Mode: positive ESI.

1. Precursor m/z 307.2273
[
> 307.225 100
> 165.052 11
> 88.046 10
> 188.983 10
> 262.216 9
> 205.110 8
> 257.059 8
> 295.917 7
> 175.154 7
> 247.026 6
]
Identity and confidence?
Tentative composition C17H32NaO3+. Another ion of the same compound would help confirm this. It comes off at 6.2 min.

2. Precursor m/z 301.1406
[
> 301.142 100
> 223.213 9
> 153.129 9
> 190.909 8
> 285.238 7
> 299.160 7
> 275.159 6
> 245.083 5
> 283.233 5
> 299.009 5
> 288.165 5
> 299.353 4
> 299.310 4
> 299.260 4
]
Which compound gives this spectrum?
Tentative composition C16H22NaO4+. A better scan would help confirm this. It comes off at 6.3 min.

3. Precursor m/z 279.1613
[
> 149.024 100 (C8H5O3+)
> 205.087 22 (C12H13O3+ (C4H10O lost))
> 149.000 20
> 223.104 16
> 206.084 12
> 279.159 11 (C16H23O4+ precursor)
> 257.154 9
> 167.033 6 (C8H7O4+)
> 277.194 6
> 235.172 6
> 275.160 5
> 262.132 5
> 150.023 4
> 239.137 4
]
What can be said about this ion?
[M+H]+ of C16H22O4; a weak lead is Dibutyl phthalate, CCCCOC(=O)c1ccccc1C(=O)OCCCC or something close to it. Class: Benzene and substituted derivatives. A better scan would help confirm this. Confidence 0.55. It comes off at 6.3 min.
Possible structures for C16H22O4 [M+H]+ (probability): Dibutyl phthalate, CCCCOC(=O)c1ccccc1C(=O)OCCCC: 31% | Butyl isobutyl phthalate, CCCCOC(=O)c1ccccc1C(=O)OCC(C)C: 9% | Diisobutyl phthalate, CC(C)COC(=O)c1ccccc1C(=O)OCC(C)C: 4% | other: 56%

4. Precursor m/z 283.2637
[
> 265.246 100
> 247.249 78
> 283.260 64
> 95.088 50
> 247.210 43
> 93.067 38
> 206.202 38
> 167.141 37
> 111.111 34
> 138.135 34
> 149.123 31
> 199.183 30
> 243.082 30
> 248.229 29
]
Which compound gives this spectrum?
Tentative composition C18H35O2+. A better scan would help confirm this. Much of the strong signal is not assigned to this ion. It comes off at 6.4 min.

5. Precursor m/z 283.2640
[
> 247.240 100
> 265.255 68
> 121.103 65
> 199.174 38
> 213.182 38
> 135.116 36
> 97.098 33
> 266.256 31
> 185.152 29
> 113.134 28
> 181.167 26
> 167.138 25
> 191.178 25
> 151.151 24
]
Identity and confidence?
Composition C18H35O2+; not identified further. It comes off at 6.4 min.

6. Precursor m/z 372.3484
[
> 283.264 100 (C18H35O2+ (C4H11NO lost))
> 372.352 43
> 284.269 42
> 90.091 17 (C4H12NO+)
> 313.213 16
> 335.268 15
> 179.177 14
> 189.169 14
> 280.265 11
> 326.145 10
> 285.164 6
]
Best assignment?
Tentative composition C22H46NO3+. Confidence 0.51. It comes off at 6.5 min.
Possible structures for C22H46NO3 [M]+ (probability): 2-hexadecanoyloxyethyl-(2-hydroxyethyl)-dimethylazanium, CCCCCCCCCCCCCCCC(=O)OCC[N+](C)(C)CCO: 14% | other: 86%

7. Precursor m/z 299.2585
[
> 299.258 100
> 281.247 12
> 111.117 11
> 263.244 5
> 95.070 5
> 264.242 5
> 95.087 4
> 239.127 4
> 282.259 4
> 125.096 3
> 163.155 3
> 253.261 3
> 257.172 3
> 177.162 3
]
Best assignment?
Tentative composition C18H35O3+. It comes off at 6.5 min.

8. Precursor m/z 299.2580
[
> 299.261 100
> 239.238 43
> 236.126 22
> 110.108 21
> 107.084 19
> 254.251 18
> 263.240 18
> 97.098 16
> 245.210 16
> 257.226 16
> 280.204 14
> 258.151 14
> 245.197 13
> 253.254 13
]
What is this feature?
Composition C18H35O3+; not identified further. A better scan would help confirm this. It comes off at 6.5 min.

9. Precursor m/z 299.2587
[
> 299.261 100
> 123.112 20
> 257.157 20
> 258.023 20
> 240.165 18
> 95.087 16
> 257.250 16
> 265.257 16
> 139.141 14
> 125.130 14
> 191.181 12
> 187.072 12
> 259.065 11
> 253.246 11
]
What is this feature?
Tentative composition C18H35O3+. A better scan would help confirm this. Much of the strong signal is not assigned to this ion. It comes off at 6.5 min.

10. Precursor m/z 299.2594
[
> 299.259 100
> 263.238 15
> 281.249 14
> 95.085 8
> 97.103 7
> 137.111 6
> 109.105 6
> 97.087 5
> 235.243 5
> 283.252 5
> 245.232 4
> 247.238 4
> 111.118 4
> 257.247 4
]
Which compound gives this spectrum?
Tentative composition C18H35O3+. It comes off at 6.6 min.

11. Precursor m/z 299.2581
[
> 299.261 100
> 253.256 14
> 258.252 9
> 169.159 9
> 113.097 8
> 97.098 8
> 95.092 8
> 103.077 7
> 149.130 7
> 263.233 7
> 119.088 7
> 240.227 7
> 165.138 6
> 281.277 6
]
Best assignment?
Tentative composition C18H35O3+. A better scan would help confirm this. It comes off at 6.6 min.

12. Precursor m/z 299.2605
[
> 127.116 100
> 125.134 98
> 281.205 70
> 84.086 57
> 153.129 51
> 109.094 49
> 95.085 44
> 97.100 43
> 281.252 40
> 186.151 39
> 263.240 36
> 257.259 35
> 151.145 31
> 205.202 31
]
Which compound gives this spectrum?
Tentative composition C18H35O3+. A better scan would help confirm this. It comes off at 6.7 min.

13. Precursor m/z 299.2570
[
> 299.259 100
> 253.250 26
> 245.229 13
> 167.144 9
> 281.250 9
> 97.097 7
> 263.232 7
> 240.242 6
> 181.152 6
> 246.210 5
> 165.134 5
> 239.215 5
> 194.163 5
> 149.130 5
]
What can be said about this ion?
Composition C18H35O3+; not identified further. It comes off at 6.7 min.

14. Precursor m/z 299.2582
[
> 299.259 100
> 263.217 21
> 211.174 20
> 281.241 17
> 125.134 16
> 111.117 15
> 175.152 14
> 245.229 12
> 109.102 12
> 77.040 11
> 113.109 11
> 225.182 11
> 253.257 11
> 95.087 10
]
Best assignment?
Tentative composition C18H35O3+. It comes off at 6.7 min.

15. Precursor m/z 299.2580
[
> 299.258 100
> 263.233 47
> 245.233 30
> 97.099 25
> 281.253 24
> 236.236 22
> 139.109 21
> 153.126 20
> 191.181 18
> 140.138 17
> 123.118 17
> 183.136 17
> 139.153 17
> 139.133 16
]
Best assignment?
Tentative composition C18H35O3+. It comes off at 6.7 min.

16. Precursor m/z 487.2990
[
> 487.297 100 (C29H44O4P+ precursor)
> 375.175 83 (C21H28O4P+)
> 431.236 68 (C25H36O4P+ (C4H8 lost))
> 263.047 56
> 319.108 34 (C17H20O4P+)
> 432.237 29
> 376.174 20
> 320.115 11
> 243.081 9 (C18H11O+)
> 264.053 9
> 376.135 6
> 265.056 5
> 375.099 5
> 449.253 4
]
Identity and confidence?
Tentatively CC(C)(C)c1cc2c(c(C(C)(C)C)c1)OP(=O)(O)Oc1c(cc(C(C)(C)C)cc1C(C)(C)C)C2 (C29H43O4P, [M+H]+). Class: Organic phosphoric acids and derivatives. Confidence 0.55. It comes off at 6.9 min.
Possible structures for C29H43O4P [M+H]+ (probability): CC(C)(C)c1cc2c(c(C(C)(C)C)c1)OP(=O)(O)Oc1c(cc(C(C)(C)C)cc1C(C)(C)C)C2: 55% | COP1(=O)Oc2c(cc(C(C)(C)C)cc2C(C)(C)C)-c2cc(C(C)(C)C)cc(C(C)(C)C)c2O1: 3% | CC(C)(C)c1cc(C(C)(C)C)c2cc1Cc1cc(c(C(C)(C)C)cc1C(C)(C)C)OP(=O)(O)O2: 3% | other: 39%

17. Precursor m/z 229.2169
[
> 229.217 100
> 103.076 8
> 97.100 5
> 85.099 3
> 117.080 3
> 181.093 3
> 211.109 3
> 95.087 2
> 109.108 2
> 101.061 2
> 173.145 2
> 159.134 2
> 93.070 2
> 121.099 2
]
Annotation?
Tentative composition C14H29O2+. It comes off at 7.0 min.

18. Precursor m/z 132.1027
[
> 132.100 100 (C6H14NO2+ precursor)
> 86.096 44 (C5H12N+ (CH2O2 lost))
> 114.057 18
> 87.094 15
]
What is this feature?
C6H14NO2+; most likely C6H13NO2 as [M+H]+. No structure assigned. Confidence 0.83. It comes off at 7.0 min.
Possible structures for C6H13NO2 [M+H]+ (probability): Leucine, CC(C)CC(N)C(=O)O: 23% | Isoleucine, CCC(C)C(N)C(=O)O: 4% | other: 73%

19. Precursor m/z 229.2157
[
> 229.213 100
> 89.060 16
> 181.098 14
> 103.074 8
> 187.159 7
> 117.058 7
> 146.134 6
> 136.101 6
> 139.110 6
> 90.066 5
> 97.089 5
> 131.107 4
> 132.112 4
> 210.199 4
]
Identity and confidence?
C14H29O2+; most likely C14H28O2 as [M+H]+. No structure assigned. It comes off at 7.0 min.

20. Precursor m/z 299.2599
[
> 253.255 100 (C17H33O+ (CH2O2 lost))
> 281.248 99 (C18H33O2+ (H2O lost))
> 256.260 23
> 189.157 19
> 211.212 18
> 245.233 17
> 96.082 16
> 282.259 15
> 235.167 14
> 254.267 13
> 257.076 13
> 253.159 13
> 263.235 13 (C18H31O+ (2 H2O lost))
> 185.020 12
]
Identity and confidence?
C18H35O3+; most likely C18H34O3 as [M+H]+. No structure assigned. Confidence 0.76. It comes off at 7.1 min.
Possible structures for C18H34O3 [M+H]+ (probability): FA 18:1+1O, CCCCCCCCC1OC1CCCCCCCC(=O)O: 16% | other: 84%

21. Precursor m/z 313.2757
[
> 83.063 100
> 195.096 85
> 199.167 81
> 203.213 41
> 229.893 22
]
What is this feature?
Tentative composition C19H37O3+. A better scan would help confirm this. It comes off at 7.1 min.

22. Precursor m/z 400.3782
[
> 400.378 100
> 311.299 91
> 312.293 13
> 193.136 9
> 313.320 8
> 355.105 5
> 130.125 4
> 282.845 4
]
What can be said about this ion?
Composition C24H50NO3+; not identified further. A better scan would help confirm this. It comes off at 7.2 min.

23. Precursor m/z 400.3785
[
> 311.296 100 (C20H39O2+ (C4H11NO lost))
> 400.380 70 (C24H50NO3+ precursor)
> 312.296 17
]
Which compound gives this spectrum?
Tentative composition C24H50NO3+. Confidence 0.78. It comes off at 7.2 min.

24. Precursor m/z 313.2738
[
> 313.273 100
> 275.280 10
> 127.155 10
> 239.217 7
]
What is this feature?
Composition C19H37O3+; not identified further. A better scan would help confirm this. It comes off at 7.2 min.

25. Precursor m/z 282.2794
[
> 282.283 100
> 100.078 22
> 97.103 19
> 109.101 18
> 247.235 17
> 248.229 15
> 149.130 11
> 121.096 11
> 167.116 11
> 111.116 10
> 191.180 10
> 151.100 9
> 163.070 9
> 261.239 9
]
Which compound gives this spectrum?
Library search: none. No confident formula. Small ions: 111.116 C8H15+, 97.103 C7H13+. It comes off at 7.3 min.

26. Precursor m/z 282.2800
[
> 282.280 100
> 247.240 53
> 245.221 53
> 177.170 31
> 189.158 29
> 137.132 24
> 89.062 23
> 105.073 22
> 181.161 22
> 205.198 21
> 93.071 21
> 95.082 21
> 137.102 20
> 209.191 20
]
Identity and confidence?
Composition C18H36NO+; not identified further. A better scan would help confirm this. Much of the strong signal is not assigned to this ion. It comes off at 7.3 min.

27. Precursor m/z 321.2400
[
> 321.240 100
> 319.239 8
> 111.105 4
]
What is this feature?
Tentative composition C18H34NaO3+. Another ion of the same compound would help confirm this. It comes off at 7.3 min.

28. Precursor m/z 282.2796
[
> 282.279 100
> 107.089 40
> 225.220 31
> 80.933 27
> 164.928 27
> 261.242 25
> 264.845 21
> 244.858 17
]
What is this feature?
Tentative composition C18H36NO+. A better scan would help confirm this. It comes off at 7.4 min.

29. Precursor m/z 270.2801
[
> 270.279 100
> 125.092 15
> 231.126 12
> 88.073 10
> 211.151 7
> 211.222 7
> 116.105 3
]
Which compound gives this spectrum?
Tentative composition C17H36NO+. A better scan would help confirm this. It comes off at 7.4 min.

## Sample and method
Source: Staphylococcus hominis
Mass spectrometer: maXis
Study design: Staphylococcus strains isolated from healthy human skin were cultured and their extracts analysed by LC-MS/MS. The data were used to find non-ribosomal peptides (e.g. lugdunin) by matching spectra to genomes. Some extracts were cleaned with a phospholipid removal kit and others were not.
This injection: setting: healthy human skin isolate; medium: Tryptic Soy Broth; material: bacterial culture supernatant extract; extract: methanol
Dataset: Staphylococcus healthy skin isolates
